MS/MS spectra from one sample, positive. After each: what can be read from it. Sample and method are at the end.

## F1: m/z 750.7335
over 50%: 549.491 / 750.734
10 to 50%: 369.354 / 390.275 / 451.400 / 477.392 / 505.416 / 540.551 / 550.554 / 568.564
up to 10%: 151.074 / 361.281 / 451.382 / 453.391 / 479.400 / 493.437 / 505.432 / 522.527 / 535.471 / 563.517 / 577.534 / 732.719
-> Ion formula probably C48H96NO4+. Elutes at 9.5 min.

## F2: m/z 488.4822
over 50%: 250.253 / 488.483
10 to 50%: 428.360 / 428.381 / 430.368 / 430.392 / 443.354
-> Ion formula probably C33H62NO+. Elutes at 9.7 min.

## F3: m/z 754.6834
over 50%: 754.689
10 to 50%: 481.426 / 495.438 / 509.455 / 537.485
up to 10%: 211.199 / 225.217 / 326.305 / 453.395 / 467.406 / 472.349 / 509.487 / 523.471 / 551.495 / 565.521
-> Tentative formulas, best first: C46H93NO4P+ (84% of fragment height). Elutes at 9.9 min.

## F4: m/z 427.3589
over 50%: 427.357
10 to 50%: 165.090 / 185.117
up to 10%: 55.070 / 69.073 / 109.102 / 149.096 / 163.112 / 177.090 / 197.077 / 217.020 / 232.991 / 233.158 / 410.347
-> Ion formula C29H47O2+; adduct and structure open. A better scan would help confirm this. Elutes at 10.0 min.

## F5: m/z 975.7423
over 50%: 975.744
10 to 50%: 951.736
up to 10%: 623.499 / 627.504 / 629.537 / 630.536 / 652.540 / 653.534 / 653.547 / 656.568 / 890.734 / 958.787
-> Ion formula C63H100NaO6+; adduct and structure open. Another ion of the same compound would help confirm this. Elutes at 10.2 min.

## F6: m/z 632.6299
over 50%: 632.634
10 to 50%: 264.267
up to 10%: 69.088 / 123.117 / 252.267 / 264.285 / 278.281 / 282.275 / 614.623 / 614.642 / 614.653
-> Ion formula probably C42H82NO2+. A better scan would help confirm this. Elutes at 10.6 min.

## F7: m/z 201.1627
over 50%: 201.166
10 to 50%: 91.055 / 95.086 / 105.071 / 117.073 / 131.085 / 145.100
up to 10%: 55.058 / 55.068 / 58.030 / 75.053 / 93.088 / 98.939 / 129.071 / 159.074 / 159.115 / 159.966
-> Precursor loses C3H6 to 159.115, C4H8 to 145.100. Low-mass fragments fit 145.100 C11H13+, 131.085 C10H11+, 129.071 C10H9+, 95.086 C7H11+. Elutes at 10.7 min.

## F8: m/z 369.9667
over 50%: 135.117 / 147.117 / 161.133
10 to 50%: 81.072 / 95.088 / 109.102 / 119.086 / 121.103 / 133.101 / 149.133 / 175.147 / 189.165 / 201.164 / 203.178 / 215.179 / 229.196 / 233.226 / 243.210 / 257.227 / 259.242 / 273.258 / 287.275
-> Low-mass fragments fit 161.133 C12H17+, 149.133 C11H17+, 147.117 C11H15+, 135.117 C10H15+, 133.101 C10H13+, 119.086 C9H11+, 109.102 C8H13+. Elutes at 10.7 min.

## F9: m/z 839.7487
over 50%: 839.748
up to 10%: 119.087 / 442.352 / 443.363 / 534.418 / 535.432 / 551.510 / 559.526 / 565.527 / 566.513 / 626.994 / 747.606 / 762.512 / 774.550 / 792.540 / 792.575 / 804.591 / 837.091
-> Ion formula C53H100NaO5+; adduct and structure open. Another ion of the same compound would help confirm this. Elutes at 10.8 min.

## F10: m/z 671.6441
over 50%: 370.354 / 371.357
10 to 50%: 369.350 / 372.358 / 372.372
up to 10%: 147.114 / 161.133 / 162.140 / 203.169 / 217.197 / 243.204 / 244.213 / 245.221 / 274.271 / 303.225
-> Ion formula probably C44H83N2O2+. Another ion of the same compound would help confirm this. Elutes at 10.9 min.
Peak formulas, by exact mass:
  369.350 C27H45+
  161.133 C12H17+

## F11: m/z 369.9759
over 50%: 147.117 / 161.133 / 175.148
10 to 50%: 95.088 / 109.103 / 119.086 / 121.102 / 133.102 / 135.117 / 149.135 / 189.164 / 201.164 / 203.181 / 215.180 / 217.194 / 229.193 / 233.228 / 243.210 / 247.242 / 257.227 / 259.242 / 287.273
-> Low-mass fragments fit 147.117 C11H15+, 135.117 C10H15+, 121.102 C9H13+. Elutes at 11.0 min.

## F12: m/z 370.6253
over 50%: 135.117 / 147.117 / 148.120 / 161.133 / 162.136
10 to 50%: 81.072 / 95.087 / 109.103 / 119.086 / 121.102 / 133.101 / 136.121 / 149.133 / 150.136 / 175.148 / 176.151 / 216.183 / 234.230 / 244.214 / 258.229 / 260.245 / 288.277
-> Low-mass fragments fit 161.133 C12H17+, 149.133 C11H17+, 147.117 C11H15+, 135.117 C10H15+, 133.101 C10H13+, 121.102 C9H13+, 119.086 C9H11+. Elutes at 11.0 min.

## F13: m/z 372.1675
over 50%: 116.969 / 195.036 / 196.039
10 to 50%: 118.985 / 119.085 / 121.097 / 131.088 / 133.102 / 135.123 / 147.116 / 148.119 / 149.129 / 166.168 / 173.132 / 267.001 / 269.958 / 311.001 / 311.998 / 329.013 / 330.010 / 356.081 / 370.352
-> Low-mass fragments fit 173.132 C13H17+, 149.129 C6H17N2O2+, 133.102 C10H13+, 121.097 C4H13N2O2+, 119.085 C9H11+. Elutes at 11.0 min.

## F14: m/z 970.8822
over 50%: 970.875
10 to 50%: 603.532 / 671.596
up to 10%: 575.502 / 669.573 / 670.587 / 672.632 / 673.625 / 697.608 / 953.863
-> Ion formula probably C63H117O6+. Elutes at 11.3 min.

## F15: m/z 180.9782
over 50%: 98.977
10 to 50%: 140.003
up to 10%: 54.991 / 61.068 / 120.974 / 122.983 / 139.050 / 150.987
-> Reads as inorganic or metal-containing ion. Elutes at 11.8 min.

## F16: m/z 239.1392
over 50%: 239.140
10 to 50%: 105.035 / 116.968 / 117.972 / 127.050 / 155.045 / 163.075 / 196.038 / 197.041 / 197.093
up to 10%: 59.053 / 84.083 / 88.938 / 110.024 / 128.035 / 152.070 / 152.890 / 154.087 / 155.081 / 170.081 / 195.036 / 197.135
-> Precursor loses C3H6 to 197.093. Low-mass fragments fit 155.045 C6H7N2O3+, 154.087 C8H12NO2+, 127.050 C5H7N2O2+, 110.024 C5H4NO2+. Elutes at 11.9 min.

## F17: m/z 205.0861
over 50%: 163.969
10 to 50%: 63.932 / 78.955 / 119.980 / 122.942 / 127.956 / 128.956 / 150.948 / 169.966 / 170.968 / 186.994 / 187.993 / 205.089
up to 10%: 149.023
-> Reads as inorganic or metal-containing ion. Elutes at 12.5 min.

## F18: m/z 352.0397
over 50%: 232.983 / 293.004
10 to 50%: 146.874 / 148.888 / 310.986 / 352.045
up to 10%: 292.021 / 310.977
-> Tentative formulas, best first: C16H15ClNO4S+ (61% of fragment height). Elutes at 12.5 min.

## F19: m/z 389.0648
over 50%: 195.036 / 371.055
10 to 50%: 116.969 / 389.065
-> The ion at 195.036 would be the monomer if this is a proton-bound dimer. Precursor loses H2O to 371.055. Tentative formulas, best first: C14H17N2O9S+ (85% of fragment height). The first would be C14H16N2O9S as [M+H]+. Elutes at 12.9 min.

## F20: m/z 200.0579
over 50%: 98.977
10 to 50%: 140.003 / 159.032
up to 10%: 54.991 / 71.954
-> Probably not a sample metabolite as such: calcium adduct ion, CaC7H14NO3+. Elutes at 13.1 min.

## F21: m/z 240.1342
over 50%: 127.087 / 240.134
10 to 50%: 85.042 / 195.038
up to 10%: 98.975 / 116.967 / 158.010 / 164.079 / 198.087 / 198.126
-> Precursor loses C3H6 to 198.087. Low-mass fragments fit 127.087 C6H11N2O+. Elutes at 13.2 min.

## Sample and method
Organism or sample type: Homo sapiens
Run details: material: plasma; method: QTOF positive mode
Data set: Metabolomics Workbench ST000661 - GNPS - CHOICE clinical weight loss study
